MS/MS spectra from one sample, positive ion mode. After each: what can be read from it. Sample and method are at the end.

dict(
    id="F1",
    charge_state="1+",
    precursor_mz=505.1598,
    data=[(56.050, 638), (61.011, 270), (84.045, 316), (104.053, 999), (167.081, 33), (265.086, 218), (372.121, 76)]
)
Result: By mass alone: 84.045 C4H6NO+, 56.050 C3H6N+. Often a marker: 84.045 (glutamate or glutamine fragment); isomers are possible. No formula scored well. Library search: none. tR 1.5 min.

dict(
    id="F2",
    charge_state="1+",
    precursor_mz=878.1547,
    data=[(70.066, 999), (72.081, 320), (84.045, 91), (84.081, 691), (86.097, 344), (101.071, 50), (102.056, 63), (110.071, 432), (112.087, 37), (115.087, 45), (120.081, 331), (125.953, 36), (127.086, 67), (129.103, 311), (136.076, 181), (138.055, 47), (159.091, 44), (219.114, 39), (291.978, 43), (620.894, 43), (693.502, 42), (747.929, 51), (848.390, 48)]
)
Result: By mass alone: 136.076 C8H10NO+, 129.103 C6H13N2O+, 120.081 C8H10N+, 110.071 C5H8N3+, 102.056 C4H8NO2+, 101.071 C4H9N2O+, 86.097 C5H12N+, 84.081 C5H10N+, 84.045 C4H6NO+, 72.081 C4H10N+, 70.066 C4H8N+. Often a marker: 136.076 (tyrosine immonium), 120.081 (phenylalanine immonium), 110.071 (histidine immonium); isomers are possible. No formula scored well. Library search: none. tR 4.5 min.

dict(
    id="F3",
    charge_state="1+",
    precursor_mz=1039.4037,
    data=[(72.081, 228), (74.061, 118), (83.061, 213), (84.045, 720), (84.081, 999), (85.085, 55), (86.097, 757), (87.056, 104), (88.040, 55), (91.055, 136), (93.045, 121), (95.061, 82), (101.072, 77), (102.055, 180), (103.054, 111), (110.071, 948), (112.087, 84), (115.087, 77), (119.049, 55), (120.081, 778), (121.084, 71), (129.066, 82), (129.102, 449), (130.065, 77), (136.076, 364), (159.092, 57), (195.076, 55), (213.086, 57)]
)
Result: By mass alone: 159.092 C10H11N2+, 130.065 C9H8N+, 129.066 C5H9N2O2+, 120.081 C8H10N+, 115.087 C5H11N2O+, 112.087 C5H10N3+, 110.071 C5H8N3+, 103.054 C8H7+, 102.055 C4H8NO2+, 101.072 C4H9N2O+, 95.061 C5H7N2+, 93.045 C5H5N2+, 91.055 C7H7+, 88.040 C3H6NO2+, 87.056 C3H7N2O+, 86.097 C5H12N+, 84.081 C5H10N+, 84.045 C4H6NO+, 83.061 C4H7N2+, 74.061 C3H8NO+, 72.081 C4H10N+. Often a marker: 120.081 (phenylalanine immonium), 110.071 (histidine immonium), 86.097 (leucine or isoleucine immonium); isomers are possible. No formula scored well. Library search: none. tR 4.5 min.

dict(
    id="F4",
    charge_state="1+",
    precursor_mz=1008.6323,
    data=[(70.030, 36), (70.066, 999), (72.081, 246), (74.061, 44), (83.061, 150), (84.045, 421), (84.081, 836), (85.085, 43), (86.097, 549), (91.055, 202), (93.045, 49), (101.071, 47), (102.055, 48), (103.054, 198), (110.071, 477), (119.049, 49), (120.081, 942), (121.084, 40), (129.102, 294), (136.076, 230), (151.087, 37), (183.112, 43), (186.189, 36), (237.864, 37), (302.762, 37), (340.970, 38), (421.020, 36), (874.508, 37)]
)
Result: By mass alone: 120.081 C8H10N+, 110.071 C5H8N3+, 103.054 C8H7+, 91.055 C7H7+, 86.097 C5H12N+, 84.081 C5H10N+, 84.045 C4H6NO+, 83.061 C4H7N2+, 72.081 C4H10N+, 70.066 C4H8N+. Often a marker: 120.081 (phenylalanine immonium), 110.071 (histidine immonium), 91.055 (benzyl or tropylium); isomers are possible. No formula scored well. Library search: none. tR 4.8 min.

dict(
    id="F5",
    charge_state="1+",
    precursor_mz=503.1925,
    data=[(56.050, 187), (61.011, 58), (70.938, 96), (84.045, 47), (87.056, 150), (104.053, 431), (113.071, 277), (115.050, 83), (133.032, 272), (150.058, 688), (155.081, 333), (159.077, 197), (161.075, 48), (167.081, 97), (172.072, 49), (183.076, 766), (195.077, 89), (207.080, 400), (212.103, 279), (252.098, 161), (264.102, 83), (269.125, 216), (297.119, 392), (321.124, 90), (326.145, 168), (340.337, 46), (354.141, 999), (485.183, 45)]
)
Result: By mass alone: 159.077 C6H11N2O3+, 115.050 C4H7N2O2+, 113.071 C5H9N2O+, 87.056 C3H7N2O+, 56.050 C3H6N+. No formula scored well. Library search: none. tR 1.9 min.

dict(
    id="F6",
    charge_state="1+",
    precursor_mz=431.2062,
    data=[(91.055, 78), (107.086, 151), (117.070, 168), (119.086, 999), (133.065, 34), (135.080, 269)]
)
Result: Ion formula probably C24H31O7+. tR 5.2 min.
Annotated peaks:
  91.055 C7H7+
  107.086 C8H11+
  117.070 C9H9+
  119.086 C9H11+
  135.080 C9H11O+

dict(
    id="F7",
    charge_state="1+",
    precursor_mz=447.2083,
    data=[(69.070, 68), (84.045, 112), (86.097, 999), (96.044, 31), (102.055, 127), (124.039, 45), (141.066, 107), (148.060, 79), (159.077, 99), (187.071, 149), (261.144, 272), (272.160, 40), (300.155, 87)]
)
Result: Ion formula probably C18H31N4O9+. tR 0.9 min.
Annotated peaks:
  69.070 C5H9+
  84.045 C4H6NO+
  86.097 C5H12N+
  102.055 C4H8NO2+
  124.039 C6H6NO2+
  141.066 C6H9N2O2+
  148.060 C5H10NO4+
  159.077 C6H11N2O3+
  187.071 C7H11N2O4+
  261.144 C11H21N2O5+
  272.160 C12H22N3O4+

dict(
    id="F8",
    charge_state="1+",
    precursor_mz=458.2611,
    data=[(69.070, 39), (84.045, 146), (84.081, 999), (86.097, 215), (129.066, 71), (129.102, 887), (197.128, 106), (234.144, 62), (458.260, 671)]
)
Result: Ion formula probably C20H36N5O7+. tR 1.0 min.
Annotated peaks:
  84.045 C4H6NO+
  84.081 C5H10N+
  86.097 C5H12N+
  129.066 C5H9N2O2+
  129.102 C6H13N2O+
  197.128 C10H17N2O2+
  234.144 C9H20N3O4+
  458.260 C20H36N5O7+ precursor

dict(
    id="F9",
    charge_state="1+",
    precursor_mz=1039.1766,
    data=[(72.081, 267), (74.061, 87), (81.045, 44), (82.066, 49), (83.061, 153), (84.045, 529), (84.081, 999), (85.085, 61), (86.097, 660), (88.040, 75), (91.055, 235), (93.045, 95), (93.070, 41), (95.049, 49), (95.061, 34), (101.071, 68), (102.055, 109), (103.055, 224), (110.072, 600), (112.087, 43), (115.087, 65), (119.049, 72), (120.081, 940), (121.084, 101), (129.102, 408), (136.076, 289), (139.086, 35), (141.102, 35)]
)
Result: By mass alone: 120.081 C8H10N+, 115.087 C5H11N2O+, 110.072 C5H8N3+, 103.055 C8H7+, 102.055 C4H8NO2+, 101.071 C4H9N2O+, 93.045 C5H5N2+, 91.055 C7H7+, 88.040 C3H6NO2+, 86.097 C5H12N+, 84.081 C5H10N+, 84.045 C4H6NO+, 83.061 C4H7N2+, 74.061 C3H8NO+, 72.081 C4H10N+. Often a marker: 120.081 (phenylalanine immonium), 110.072 (histidine immonium), 91.055 (benzyl or tropylium); isomers are possible. No formula scored well. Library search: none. tR 4.6 min.

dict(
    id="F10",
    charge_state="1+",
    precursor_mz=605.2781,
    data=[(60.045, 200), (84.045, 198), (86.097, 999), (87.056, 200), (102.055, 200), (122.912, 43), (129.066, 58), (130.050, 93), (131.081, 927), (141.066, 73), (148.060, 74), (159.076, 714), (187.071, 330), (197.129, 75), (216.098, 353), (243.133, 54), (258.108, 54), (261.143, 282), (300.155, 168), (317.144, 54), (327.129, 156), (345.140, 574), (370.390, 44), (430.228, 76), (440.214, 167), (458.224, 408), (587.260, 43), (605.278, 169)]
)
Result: By mass alone: 159.076 C6H11N2O3+, 141.066 C6H9N2O2+, 131.081 C5H11N2O2+, 130.050 C5H8NO3+, 129.066 C5H9N2O2+, 102.055 C4H8NO2+, 87.056 C3H7N2O+, 86.097 C5H12N+, 84.045 C4H6NO+, 60.045 C2H6NO+. Often a marker: 86.097 (leucine or isoleucine immonium), 84.045 (glutamate or glutamine fragment); isomers are possible. Tentative formulas, best first: C24H41N6O12+ 0.10. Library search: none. tR 1.2 min.

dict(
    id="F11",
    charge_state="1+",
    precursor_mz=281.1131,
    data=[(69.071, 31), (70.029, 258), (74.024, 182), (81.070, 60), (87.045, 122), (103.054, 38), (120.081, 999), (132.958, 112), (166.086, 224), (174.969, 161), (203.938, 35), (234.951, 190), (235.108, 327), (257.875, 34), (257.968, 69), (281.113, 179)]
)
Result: Tentatively beta-aspartyl-phenylalanine, NC(CC(=O)NC(Cc1ccccc1)C(=O)O)C(=O)O (C13H16N2O5, [M+H]+). tR 1.5 min.
Annotated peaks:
  70.029 C3H4NO+
  74.024 C2H4NO2+
  81.070 C6H9+
  87.045 C4H7O2+
  120.081 C8H10N+
  166.086 C9H12NO2+
  235.108 C12H15N2O3+
  281.113 C13H17N2O5+ precursor
Structure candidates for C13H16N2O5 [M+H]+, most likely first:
  beta-aspartyl-phenylalanine, NC(CC(=O)NC(Cc1ccccc1)C(=O)O)C(=O)O, p=0.56
  Asp-Phe, NC(CC(=O)O)C(=O)NC(Cc1ccccc1)C(=O)O, p=0.05
  none of these, p=0.39

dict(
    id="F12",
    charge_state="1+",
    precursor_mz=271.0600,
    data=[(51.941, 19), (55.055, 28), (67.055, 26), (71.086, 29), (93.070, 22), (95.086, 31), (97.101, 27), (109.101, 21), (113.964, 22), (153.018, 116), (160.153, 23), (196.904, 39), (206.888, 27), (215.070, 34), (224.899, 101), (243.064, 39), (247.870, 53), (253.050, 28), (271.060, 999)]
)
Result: Composition C15H11O5+; not identified further. tR 4.8 min.

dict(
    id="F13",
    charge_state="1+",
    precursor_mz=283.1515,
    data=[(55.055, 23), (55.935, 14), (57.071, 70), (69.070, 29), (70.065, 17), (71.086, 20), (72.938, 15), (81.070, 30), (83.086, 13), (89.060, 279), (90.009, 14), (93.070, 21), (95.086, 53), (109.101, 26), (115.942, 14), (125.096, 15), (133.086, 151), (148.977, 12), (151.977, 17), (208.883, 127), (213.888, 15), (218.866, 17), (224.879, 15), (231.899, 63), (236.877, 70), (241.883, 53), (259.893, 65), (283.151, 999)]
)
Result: Ion formula probably C13H24NaO5+. This spectrum alone may not be enough to confirm it. tR 3.4 min.
Annotated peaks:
  55.055 C4H7+
  57.071 C4H9+
  69.070 C5H9+
  71.086 C5H11+
  81.070 C6H9+
  83.086 C6H11+
  89.060 C4H9O2+
  93.070 C7H9+
  95.086 C7H11+
  109.101 C8H13+
  125.096 C8H13O+
  133.086 C6H13O3+
  283.151 C13H24NaO5+ precursor

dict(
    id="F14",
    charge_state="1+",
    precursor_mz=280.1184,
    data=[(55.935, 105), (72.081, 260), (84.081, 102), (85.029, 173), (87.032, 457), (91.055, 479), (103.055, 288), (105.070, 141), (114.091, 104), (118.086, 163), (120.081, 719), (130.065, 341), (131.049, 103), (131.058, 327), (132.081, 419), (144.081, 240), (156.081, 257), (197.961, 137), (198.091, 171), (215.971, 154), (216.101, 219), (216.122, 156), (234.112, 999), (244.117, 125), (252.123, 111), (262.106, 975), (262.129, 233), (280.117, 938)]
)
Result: By mass alone: 156.081 C11H10N+, 144.081 C10H10N+, 132.081 C9H10N+, 130.065 C9H8N+, 120.081 C8H10N+, 118.086 C5H12NO2+, 105.070 C8H9+, 103.055 C8H7+, 91.055 C7H7+, 85.029 C4H5O2+, 84.081 C5H10N+, 72.081 C4H10N+. Often a marker: 130.065 (indole methylene), 120.081 (phenylalanine immonium), 91.055 (benzyl or tropylium); isomers are possible. No formula scored well. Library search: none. tR 0.8 min.

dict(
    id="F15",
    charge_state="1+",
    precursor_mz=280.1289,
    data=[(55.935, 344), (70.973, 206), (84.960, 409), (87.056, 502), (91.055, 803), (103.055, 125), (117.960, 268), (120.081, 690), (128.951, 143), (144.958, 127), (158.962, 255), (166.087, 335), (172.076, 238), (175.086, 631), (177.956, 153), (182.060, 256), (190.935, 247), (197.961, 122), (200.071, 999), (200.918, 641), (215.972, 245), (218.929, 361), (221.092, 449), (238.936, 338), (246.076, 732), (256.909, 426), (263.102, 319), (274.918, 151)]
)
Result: Tentatively asparaginyl-phenylalanine, NC(=O)CC(N)C(=O)NC(Cc1ccccc1)C(=O)O or a related isomer (C13H17N3O4, [M+H]+). Likely class: Carboxylic acids and derivatives. tR 1.2 min.
Annotated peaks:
  87.056 C3H7N2O+
  91.055 C7H7+
  103.055 C8H7+
  120.081 C8H10N+
  166.087 C9H12NO2+
  172.076 C11H10NO+
  175.086 C10H11N2O+
  182.060 C12H8NO+
  200.071 C12H10NO2+
  221.092 C11H13N2O3+
  263.102 C13H15N2O4+
Structure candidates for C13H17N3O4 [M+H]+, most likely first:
  asparaginyl-phenylalanine, NC(=O)CC(N)C(=O)NC(Cc1ccccc1)C(=O)O, p=0.46
  none of these, p=0.54

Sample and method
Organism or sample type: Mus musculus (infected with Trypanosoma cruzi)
Instrument: Q Exactive
Preparation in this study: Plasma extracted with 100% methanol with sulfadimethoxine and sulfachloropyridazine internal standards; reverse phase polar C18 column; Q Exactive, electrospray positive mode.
Material: blood plasma
Latitude and longitude as deposited: 35.19 N, 97.44 W
Method: polar C18, positive mode, Q Exactive
Extract: methanol (100%)
Treatment: vehicle
Health: acute Chagas disease
Project: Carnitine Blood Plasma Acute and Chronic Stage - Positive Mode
